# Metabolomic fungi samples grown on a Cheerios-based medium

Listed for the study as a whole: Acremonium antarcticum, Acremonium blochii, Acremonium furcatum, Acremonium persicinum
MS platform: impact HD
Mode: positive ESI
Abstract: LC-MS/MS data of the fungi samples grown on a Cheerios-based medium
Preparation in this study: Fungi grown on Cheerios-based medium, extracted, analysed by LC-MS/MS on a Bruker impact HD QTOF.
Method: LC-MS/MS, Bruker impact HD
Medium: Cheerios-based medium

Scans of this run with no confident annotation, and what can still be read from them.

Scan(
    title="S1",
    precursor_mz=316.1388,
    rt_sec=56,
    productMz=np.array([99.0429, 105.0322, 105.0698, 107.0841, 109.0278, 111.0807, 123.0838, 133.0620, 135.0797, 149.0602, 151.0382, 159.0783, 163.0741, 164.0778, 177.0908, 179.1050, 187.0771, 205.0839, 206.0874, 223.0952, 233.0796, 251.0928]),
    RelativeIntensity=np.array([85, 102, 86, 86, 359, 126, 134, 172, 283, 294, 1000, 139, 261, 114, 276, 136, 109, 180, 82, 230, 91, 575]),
    ann=["C5H7O2+", "C7H5O+", "C8H9+", "C8H11+", "C6H5O2+", "C7H11O+", "", "", "C9H11O+ loss of C5H11NO6", "C9H9O2+ loss of C5H13NO5", "C8H7O3+ loss of C6H15NO4", "", "C10H11O2+ loss of C4H11NO5", "", "C11H13O2+ loss of C3H9NO5", "C11H15O2+ loss of C3H7NO5", "", "C12H13O3+ loss of C2H9NO4", "", "C12H15O4+ loss of C2H7NO3", "C13H13O4+ loss of CH9NO3", "C13H15O5+ loss of CH7NO2"]
)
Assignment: Tentative composition C14H22NO7+. Confidence 0.72.

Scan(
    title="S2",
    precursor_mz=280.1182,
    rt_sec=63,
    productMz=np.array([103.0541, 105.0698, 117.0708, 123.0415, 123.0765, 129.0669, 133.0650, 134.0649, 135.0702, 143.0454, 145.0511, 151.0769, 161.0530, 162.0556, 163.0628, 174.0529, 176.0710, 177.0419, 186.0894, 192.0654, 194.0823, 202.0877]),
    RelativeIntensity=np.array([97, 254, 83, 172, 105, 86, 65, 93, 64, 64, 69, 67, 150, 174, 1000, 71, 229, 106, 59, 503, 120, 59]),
    ann=["C8H7+ loss of C6H11NO5", "C8H9+ loss of C6H9NO5", "C9H9+ loss of C5H9NO5", "", "", "", "C9H9O+ loss of C5H9NO4", "", "", "", "", "", "", "C9H8NO2+ loss of C5H10O3", "", "", "C10H10NO2+ loss of C4H8O3", "", "C12H12NO+ loss of C2H6O4", "C10H10NO3+ loss of C4H8O2", "C10H12NO3+ loss of C4H6O2", ""]
)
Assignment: Tentative composition C14H18NO5+. Confidence 0.69.

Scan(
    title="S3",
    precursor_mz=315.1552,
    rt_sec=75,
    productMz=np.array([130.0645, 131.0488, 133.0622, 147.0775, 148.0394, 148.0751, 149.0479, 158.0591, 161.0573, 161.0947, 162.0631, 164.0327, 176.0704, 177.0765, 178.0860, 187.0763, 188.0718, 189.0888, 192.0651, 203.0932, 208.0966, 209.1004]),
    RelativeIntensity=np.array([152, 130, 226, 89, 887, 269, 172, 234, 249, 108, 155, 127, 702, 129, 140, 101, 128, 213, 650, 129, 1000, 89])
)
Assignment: Reads as calcium adduct ion (CaC14H29NO2S+). Confidence 0.53.

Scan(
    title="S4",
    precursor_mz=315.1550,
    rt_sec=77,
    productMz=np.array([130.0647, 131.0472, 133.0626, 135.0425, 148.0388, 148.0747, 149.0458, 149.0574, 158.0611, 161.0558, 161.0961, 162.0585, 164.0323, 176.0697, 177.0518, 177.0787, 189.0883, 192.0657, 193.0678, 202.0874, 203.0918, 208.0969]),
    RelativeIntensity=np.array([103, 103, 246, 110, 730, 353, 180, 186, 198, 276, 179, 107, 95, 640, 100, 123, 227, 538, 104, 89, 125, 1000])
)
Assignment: Reads as calcium adduct ion (CaC14H29NO2S+). Confidence 0.53.

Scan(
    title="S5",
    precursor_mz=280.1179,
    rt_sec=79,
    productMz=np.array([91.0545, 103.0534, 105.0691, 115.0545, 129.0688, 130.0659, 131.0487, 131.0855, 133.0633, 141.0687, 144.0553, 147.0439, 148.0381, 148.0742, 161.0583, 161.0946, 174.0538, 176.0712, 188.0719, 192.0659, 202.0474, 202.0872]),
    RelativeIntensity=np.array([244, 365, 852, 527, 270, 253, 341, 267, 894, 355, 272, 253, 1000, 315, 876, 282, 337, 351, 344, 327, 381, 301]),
    ann=["C7H7+ loss of C7H11NO5", "C8H7+ loss of C6H11NO5", "C8H9+ loss of C6H9NO5", "C9H7+ loss of C5H11NO5", "C10H9+ loss of C4H9NO5", "C9H8N+ loss of C5H10O5", "C9H7O+ loss of C5H11NO4", "C10H11+ loss of C4H7NO5", "C9H9O+ loss of C5H9NO4", "C11H9+ loss of C3H9NO5", "", "C9H7O2+ loss of C5H11NO3", "C8H6NO2+ loss of C6H12O3", "C9H10NO+ loss of C5H8O4", "C10H9O2+ loss of C4H9NO3", "C11H13O+ loss of C3H5NO4", "C10H8NO2+ loss of C4H10O3", "C10H10NO2+ loss of C4H8O3", "", "C10H10NO3+ loss of C4H8O2", "", "C12H12NO2+ loss of C2H6O3"]
)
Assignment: Likely formula C14H17NO5 ([M+H]+, ion C14H18NO5+). Confidence 0.80.

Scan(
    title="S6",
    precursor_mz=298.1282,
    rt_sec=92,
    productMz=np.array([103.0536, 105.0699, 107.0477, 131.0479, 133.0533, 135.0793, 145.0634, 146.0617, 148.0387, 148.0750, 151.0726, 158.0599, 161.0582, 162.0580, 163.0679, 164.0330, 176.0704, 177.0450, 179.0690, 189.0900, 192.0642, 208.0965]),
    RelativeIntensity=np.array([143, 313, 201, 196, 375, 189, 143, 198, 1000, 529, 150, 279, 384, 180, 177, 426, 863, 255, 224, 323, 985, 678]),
    ann=["C8H7+ loss of C6H13NO6", "C8H9+ loss of C6H11NO6", "C7H7O+ loss of C7H13NO5", "C9H7O+ loss of C5H13NO5", "", "C9H11O+ loss of C5H9NO5", "C10H9O+ loss of C4H11NO5", "", "C8H6NO2+ loss of C6H14O4", "C9H10NO+ loss of C5H10O5", "", "C10H8NO+ loss of C4H12O5", "C10H9O2+ loss of C4H11NO4", "", "", "C8H6NO3+ loss of C6H14O3", "C10H10NO2+ loss of C4H10O4", "", "C10H11O3+ loss of C4H9NO3", "C12H13O2+ loss of C2H7NO4", "C10H10NO3+ loss of C4H10O3", "C11H14NO3+ loss of C3H6O3"]
)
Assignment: Likely formula C14H19NO6 ([M+H]+, ion C14H20NO6+). Confidence 0.82.
Structure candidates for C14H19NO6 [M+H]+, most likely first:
  20% Triticone E, CCC=C1C=CC(=O)C(O)C12C(=O)N(OC)C(C)(O)C2O
  4% CCOC(=O)C1=C(C)NC(C)=C(C(=O)OCC)C1C(=O)O
  76% not listed

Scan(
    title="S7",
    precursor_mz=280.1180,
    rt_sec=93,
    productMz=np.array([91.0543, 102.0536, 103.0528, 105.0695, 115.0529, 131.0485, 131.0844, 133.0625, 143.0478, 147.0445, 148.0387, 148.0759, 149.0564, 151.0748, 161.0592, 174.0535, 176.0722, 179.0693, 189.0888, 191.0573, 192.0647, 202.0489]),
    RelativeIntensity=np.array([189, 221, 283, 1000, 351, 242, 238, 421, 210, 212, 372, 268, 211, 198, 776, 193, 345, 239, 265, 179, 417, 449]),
    ann=["C7H7+ loss of C7H11NO5", "C4H8NO2+ loss of C10H10O3", "C8H7+ loss of C6H11NO5", "C8H9+ loss of C6H9NO5", "C9H7+ loss of C5H11NO5", "C9H7O+ loss of C5H11NO4", "C10H11+ loss of C4H7NO5", "", "C10H7O+ loss of C4H11NO4", "C9H7O2+ loss of C5H11NO3", "C8H6NO2+ loss of C6H12O3", "C9H10NO+ loss of C5H8O4", "", "C9H11O2+ loss of C5H7NO3", "C10H9O2+ loss of C4H9NO3", "C10H8NO2+ loss of C4H10O3", "", "C10H11O3+ loss of C4H7NO2", "", "", "C10H10NO3+ loss of C4H8O2", "C11H8NO3+ loss of C3H10O2"]
)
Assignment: Likely formula C14H17NO5 ([M+H]+, ion C14H18NO5+). Confidence 0.81.

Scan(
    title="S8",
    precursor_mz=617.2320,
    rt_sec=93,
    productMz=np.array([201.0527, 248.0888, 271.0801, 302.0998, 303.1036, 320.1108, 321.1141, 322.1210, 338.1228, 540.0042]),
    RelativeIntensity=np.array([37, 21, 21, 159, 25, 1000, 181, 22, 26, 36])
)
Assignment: Likely formula C14H19NO6 ([2M+Na]+, ion C28H38N2NaO12+). This ion alone may not settle the call. Confidence 0.77.

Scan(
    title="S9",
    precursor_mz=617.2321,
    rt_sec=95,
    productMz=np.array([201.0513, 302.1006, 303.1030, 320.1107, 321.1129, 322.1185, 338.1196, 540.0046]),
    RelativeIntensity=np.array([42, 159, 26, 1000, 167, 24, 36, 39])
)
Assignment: Likely formula C14H19NO6 ([2M+Na]+, ion C28H38N2NaO12+). This ion alone may not settle the call. Confidence 0.77.

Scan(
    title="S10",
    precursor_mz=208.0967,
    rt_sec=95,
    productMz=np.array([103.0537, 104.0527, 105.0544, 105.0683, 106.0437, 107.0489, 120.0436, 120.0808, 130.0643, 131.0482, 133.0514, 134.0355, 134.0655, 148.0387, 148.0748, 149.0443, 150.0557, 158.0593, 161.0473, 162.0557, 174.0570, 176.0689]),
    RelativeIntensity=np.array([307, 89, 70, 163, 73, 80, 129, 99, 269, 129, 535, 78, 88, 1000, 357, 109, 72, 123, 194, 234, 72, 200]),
    ann=["C8H7+ loss of C3H7NO3", "", "C4H9O3+ loss of C7H5N", "C8H9+ loss of C3H5NO3", "", "C7H7O+ loss of C4H7NO2", "C7H6NO+ loss of C4H8O2", "C8H10N+ loss of C3H4O3", "C9H8N+ loss of C2H6O3", "C9H7O+ loss of C2H7NO2", "", "", "", "C8H6NO2+ loss of C3H8O", "C9H10NO+ loss of C2H4O2", "", "C8H8NO2+ loss of C3H6O", "C10H8NO+ loss of CH6O2", "", "C9H8NO2+ loss of C2H6O", "", "C10H10NO2+ loss of CH4O"]
)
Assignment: Likely formula C11H13NO3 ([M+H]+, ion C11H14NO3+). Confidence 0.89.

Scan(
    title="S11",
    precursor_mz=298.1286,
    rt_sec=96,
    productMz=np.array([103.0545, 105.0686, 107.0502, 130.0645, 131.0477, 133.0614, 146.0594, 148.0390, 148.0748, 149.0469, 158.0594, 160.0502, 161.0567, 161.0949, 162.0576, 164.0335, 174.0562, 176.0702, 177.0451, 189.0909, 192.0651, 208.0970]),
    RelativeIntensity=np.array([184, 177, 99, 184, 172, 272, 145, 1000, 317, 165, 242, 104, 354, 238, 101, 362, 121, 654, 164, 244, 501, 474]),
    ann=["C8H7+ loss of C6H13NO6", "C8H9+ loss of C6H11NO6", "C7H7O+ loss of C7H13NO5", "C9H8N+ loss of C5H12O6", "C9H7O+ loss of C5H13NO5", "", "C9H8NO+ loss of C5H12O5", "C8H6NO2+ loss of C6H14O4", "C9H10NO+ loss of C5H10O5", "", "C10H8NO+ loss of C4H12O5", "", "", "C11H13O+ loss of C3H7NO5", "", "C8H6NO3+ loss of C6H14O3", "", "C10H10NO2+ loss of C4H10O4", "", "C12H13O2+ loss of C2H7NO4", "C10H10NO3+ loss of C4H10O3", "C11H14NO3+ loss of C3H6O3"]
)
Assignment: Likely formula C14H19NO6 ([M+H]+, ion C14H20NO6+). Confidence 0.82.
Structure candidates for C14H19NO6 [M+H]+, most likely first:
  20% Triticone E, CCC=C1C=CC(=O)C(O)C12C(=O)N(OC)C(C)(O)C2O
  4% CCOC(=O)C1=C(C)NC(C)=C(C(=O)OCC)C1C(=O)O
  76% not listed

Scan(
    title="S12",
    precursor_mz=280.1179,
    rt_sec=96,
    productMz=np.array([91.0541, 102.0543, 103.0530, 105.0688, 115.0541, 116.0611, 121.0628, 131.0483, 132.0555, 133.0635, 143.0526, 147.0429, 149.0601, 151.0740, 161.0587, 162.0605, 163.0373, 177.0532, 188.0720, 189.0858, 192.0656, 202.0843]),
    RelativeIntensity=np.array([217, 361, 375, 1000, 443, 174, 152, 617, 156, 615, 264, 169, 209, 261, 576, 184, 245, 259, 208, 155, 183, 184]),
    ann=["C7H7+ loss of C7H11NO5", "C4H8NO2+ loss of C10H10O3", "C8H7+ loss of C6H11NO5", "C8H9+ loss of C6H9NO5", "C9H7+ loss of C5H11NO5", "", "", "C9H7O+ loss of C5H11NO4", "", "C9H9O+ loss of C5H9NO4", "", "C9H7O2+ loss of C5H11NO3", "C9H9O2+ loss of C5H9NO3", "C9H11O2+ loss of C5H7NO3", "C10H9O2+ loss of C4H9NO3", "", "C9H7O3+ loss of C5H11NO2", "C10H9O3+ loss of C4H9NO2", "", "", "C10H10NO3+ loss of C4H8O2", "C12H12NO2+ loss of C2H6O3"]
)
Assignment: Likely formula C14H17NO5 ([M+H]+, ion C14H18NO5+). Confidence 0.81.

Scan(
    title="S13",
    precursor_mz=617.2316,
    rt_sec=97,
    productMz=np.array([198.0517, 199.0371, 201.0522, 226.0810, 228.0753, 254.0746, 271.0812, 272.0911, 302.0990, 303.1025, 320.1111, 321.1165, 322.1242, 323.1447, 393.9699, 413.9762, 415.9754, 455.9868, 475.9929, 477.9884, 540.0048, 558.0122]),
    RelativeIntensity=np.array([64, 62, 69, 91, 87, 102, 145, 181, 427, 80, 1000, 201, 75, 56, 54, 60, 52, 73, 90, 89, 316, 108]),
    ann=["C10H9NNaO2+", "", "C10H10NaO3+", "", "", "", "C12H15O7+", "C15H14NO4+", "C14H17NNaO5+", "", "", "", "", "", "", "", "", "", "", "", "", ""]
)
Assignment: Likely formula C14H19NO6 ([2M+Na]+, ion C28H38N2NaO12+). This ion alone may not settle the call. Confidence 0.76.

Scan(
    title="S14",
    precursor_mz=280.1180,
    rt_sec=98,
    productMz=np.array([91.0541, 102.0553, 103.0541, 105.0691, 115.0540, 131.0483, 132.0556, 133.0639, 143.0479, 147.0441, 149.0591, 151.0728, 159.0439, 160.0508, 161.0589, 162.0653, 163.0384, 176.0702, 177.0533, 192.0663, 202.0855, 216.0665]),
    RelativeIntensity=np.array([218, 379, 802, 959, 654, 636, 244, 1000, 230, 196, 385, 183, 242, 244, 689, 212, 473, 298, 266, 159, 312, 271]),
    ann=["C7H7+ loss of C7H11NO5", "C4H8NO2+ loss of C10H10O3", "C8H7+ loss of C6H11NO5", "C8H9+ loss of C6H9NO5", "C9H7+ loss of C5H11NO5", "C9H7O+ loss of C5H11NO4", "", "C9H9O+ loss of C5H9NO4", "C10H7O+ loss of C4H11NO4", "C9H7O2+ loss of C5H11NO3", "C9H9O2+ loss of C5H9NO3", "", "C10H7O2+ loss of C4H11NO3", "", "C10H9O2+ loss of C4H9NO3", "", "C9H7O3+ loss of C5H11NO2", "C10H10NO2+ loss of C4H8O3", "C10H9O3+ loss of C4H9NO2", "C10H10NO3+ loss of C4H8O2", "C12H12NO2+ loss of C2H6O3", "C12H10NO3+ loss of C2H8O2"]
)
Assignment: Likely formula C14H17NO5 ([M+H]+, ion C14H18NO5+). Confidence 0.80.

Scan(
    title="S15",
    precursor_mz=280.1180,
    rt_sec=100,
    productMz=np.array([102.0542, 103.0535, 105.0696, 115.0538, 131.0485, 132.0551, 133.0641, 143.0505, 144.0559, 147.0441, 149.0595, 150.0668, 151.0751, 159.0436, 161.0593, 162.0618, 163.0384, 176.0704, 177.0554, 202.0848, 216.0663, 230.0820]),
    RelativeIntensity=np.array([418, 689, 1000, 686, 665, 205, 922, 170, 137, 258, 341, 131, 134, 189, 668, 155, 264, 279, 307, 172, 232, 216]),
    ann=["C4H8NO2+ loss of C10H10O3", "C8H7+ loss of C6H11NO5", "C8H9+ loss of C6H9NO5", "C9H7+ loss of C5H11NO5", "C9H7O+ loss of C5H11NO4", "", "C9H9O+ loss of C5H9NO4", "", "", "C9H7O2+ loss of C5H11NO3", "C9H9O2+ loss of C5H9NO3", "", "C9H11O2+ loss of C5H7NO3", "C10H7O2+ loss of C4H11NO3", "C10H9O2+ loss of C4H9NO3", "", "C9H7O3+ loss of C5H11NO2", "C10H10NO2+ loss of C4H8O3", "C10H9O3+ loss of C4H9NO2", "C12H12NO2+ loss of C2H6O3", "C12H10NO3+ loss of C2H8O2", "C13H12NO3+ loss of CH6O2"]
)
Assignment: Likely formula C14H17NO5 ([M+H]+, ion C14H18NO5+). Confidence 0.80.

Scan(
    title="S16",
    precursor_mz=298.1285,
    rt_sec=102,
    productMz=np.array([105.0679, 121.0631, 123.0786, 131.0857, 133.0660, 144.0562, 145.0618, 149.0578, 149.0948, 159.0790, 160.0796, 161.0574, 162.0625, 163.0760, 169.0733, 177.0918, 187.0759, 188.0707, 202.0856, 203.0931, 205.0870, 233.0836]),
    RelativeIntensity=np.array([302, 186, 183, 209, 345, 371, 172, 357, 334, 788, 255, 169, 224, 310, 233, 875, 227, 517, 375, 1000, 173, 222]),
    ann=["", "", "", "C10H11+ loss of C4H9NO6", "", "", "", "", "C10H13O+ loss of C4H7NO5", "C11H11O+ loss of C3H9NO5", "", "", "", "C10H11O2+ loss of C4H9NO4", "", "C11H13O2+ loss of C3H7NO4", "C12H11O2+ loss of C2H9NO4", "C11H10NO2+ loss of C3H10O4", "C12H12NO2+ loss of C2H8O4", "", "C12H13O3+ loss of C2H7NO3", ""]
)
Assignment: Tentative composition C14H20NO6+. Confidence 0.70.
Structure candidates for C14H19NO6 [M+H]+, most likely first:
  47% Triticone E, CCC=C1C=CC(=O)C(O)C12C(=O)N(OC)C(C)(O)C2O
  53% not listed

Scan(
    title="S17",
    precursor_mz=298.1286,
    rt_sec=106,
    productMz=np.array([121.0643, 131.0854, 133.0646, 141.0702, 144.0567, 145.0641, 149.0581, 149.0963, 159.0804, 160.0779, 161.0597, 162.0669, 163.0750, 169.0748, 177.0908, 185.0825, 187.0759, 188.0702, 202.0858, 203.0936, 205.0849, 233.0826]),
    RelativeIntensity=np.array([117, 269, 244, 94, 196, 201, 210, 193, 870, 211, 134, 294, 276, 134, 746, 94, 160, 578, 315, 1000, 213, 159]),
    ann=["C8H9O+ loss of C6H11NO5", "C10H11+ loss of C4H9NO6", "C9H9O+ loss of C5H11NO5", "C11H9+ loss of C3H11NO6", "", "C10H9O+ loss of C4H11NO5", "C9H9O2+ loss of C5H11NO4", "C10H13O+ loss of C4H7NO5", "C11H11O+ loss of C3H9NO5", "", "C10H9O2+ loss of C4H11NO4", "", "C10H11O2+ loss of C4H9NO4", "", "C11H13O2+ loss of C3H7NO4", "", "C12H11O2+ loss of C2H9NO4", "C11H10NO2+ loss of C3H10O4", "C12H12NO2+ loss of C2H8O4", "", "C12H13O3+ loss of C2H7NO3", ""]
)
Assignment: Tentative composition C14H20NO6+. Confidence 0.70.
Structure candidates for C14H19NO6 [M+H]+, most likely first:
  47% Triticone E, CCC=C1C=CC(=O)C(O)C12C(=O)N(OC)C(C)(O)C2O
  53% not listed

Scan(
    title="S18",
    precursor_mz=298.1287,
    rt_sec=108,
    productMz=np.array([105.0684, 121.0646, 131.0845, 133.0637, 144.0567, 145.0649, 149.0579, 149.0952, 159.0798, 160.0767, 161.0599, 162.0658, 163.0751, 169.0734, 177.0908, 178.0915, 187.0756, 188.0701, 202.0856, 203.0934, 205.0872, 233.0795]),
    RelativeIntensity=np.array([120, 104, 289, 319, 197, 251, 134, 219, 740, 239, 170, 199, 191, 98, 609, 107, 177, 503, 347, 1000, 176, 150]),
    ann=["C8H9+ loss of C6H11NO6", "C8H9O+ loss of C6H11NO5", "C10H11+ loss of C4H9NO6", "C9H9O+ loss of C5H11NO5", "", "C10H9O+ loss of C4H11NO5", "", "C10H13O+ loss of C4H7NO5", "C11H11O+ loss of C3H9NO5", "", "C10H9O2+ loss of C4H11NO4", "", "C10H11O2+ loss of C4H9NO4", "", "C11H13O2+ loss of C3H7NO4", "", "C12H11O2+ loss of C2H9NO4", "C11H10NO2+ loss of C3H10O4", "C12H12NO2+ loss of C2H8O4", "", "", "C13H13O4+ loss of CH7NO2"]
)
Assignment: Tentative composition C14H20NO6+. Confidence 0.70.
Structure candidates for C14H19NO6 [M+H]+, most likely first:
  47% Triticone E, CCC=C1C=CC(=O)C(O)C12C(=O)N(OC)C(C)(O)C2O
  53% not listed

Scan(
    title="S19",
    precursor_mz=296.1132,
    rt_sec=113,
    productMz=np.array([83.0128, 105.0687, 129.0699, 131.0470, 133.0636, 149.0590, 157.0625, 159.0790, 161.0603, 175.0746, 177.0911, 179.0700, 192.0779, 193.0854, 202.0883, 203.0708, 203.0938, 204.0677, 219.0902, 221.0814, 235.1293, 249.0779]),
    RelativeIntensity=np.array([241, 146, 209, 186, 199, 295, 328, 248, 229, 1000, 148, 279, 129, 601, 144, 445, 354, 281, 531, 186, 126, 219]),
    ann=["C4H3O2+", "C8H9+ loss of C6H9NO6", "C10H9+ loss of C4H9NO6", "", "C9H9O+ loss of C5H9NO5", "C9H9O2+ loss of C5H9NO4", "", "C11H11O+ loss of C3H7NO5", "C10H9O2+ loss of C4H9NO4", "C11H11O2+ loss of C3H7NO4", "C11H13O2+ loss of C3H5NO4", "C10H11O3+ loss of C4H7NO3", "", "C11H13O3+ loss of C3H5NO3", "", "C12H11O3+ loss of C2H7NO3", "", "", "", "C12H13O4+ loss of C2H5NO2", "", ""]
)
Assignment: Tentative composition C14H18NO6+. Confidence 0.76.

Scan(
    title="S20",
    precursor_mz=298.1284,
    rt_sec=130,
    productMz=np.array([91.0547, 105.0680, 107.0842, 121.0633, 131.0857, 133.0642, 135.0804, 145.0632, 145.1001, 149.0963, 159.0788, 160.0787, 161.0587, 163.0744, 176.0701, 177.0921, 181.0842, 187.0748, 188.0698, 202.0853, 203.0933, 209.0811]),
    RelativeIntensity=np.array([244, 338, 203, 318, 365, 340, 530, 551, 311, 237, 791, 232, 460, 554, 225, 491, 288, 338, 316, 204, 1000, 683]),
    ann=["C7H7+", "", "C8H11+ loss of C6H9NO6", "C8H9O+ loss of C6H11NO5", "C10H11+ loss of C4H9NO6", "C9H9O+ loss of C5H11NO5", "C9H11O+ loss of C5H9NO5", "C10H9O+ loss of C4H11NO5", "C11H13+ loss of C3H7NO6", "C10H13O+ loss of C4H7NO5", "C11H11O+ loss of C3H9NO5", "", "C10H9O2+ loss of C4H11NO4", "C10H11O2+ loss of C4H9NO4", "C10H10NO2+ loss of C4H10O4", "C11H13O2+ loss of C3H7NO4", "C10H13O3+ loss of C4H7NO3", "C12H11O2+ loss of C2H9NO4", "C11H10NO2+ loss of C3H10O4", "C12H12NO2+ loss of C2H8O4", "", ""]
)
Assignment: Tentative composition C14H20NO6+. Confidence 0.70.
Structure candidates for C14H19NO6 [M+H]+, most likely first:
  47% Triticone E, CCC=C1C=CC(=O)C(O)C12C(=O)N(OC)C(C)(O)C2O
  53% not listed

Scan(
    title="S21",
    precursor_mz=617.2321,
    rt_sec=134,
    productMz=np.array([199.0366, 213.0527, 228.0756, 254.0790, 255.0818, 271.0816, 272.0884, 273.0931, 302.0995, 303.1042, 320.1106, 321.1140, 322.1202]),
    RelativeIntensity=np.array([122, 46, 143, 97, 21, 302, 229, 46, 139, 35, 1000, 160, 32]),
    ann=["C10H8NaO3+", "", "", "", "", "", "C13H15NNaO4+", "", "", "", "", "", ""]
)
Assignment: Tentative composition C28H38N2NaO12+. Confidence 0.64.

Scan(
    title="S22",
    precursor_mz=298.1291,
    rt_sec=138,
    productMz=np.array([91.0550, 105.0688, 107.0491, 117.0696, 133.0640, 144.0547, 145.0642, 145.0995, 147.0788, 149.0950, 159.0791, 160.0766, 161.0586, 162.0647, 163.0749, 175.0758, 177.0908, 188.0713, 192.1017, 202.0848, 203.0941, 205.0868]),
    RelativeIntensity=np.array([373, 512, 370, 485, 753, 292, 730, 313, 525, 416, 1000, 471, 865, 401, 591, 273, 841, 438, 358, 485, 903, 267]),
    ann=["C7H7+", "C8H9+ loss of C6H11NO6", "C7H7O+ loss of C7H13NO5", "C9H9+ loss of C5H11NO6", "C9H9O+ loss of C5H11NO5", "", "C10H9O+ loss of C4H11NO5", "", "C10H11O+ loss of C4H9NO5", "C10H13O+ loss of C4H7NO5", "C11H11O+ loss of C3H9NO5", "C10H10NO+ loss of C4H10O5", "C10H9O2+ loss of C4H11NO4", "", "C10H11O2+ loss of C4H9NO4", "C11H11O2+ loss of C3H9NO4", "C11H13O2+ loss of C3H7NO4", "C11H10NO2+ loss of C3H10O4", "C11H14NO2+ loss of C3H6O4", "C12H12NO2+ loss of C2H8O4", "", "C12H13O3+ loss of C2H7NO3"]
)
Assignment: Tentative composition C14H20NO6+. Confidence 0.70.
Structure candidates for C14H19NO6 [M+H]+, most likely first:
  47% Triticone E, CCC=C1C=CC(=O)C(O)C12C(=O)N(OC)C(C)(O)C2O
  53% not listed
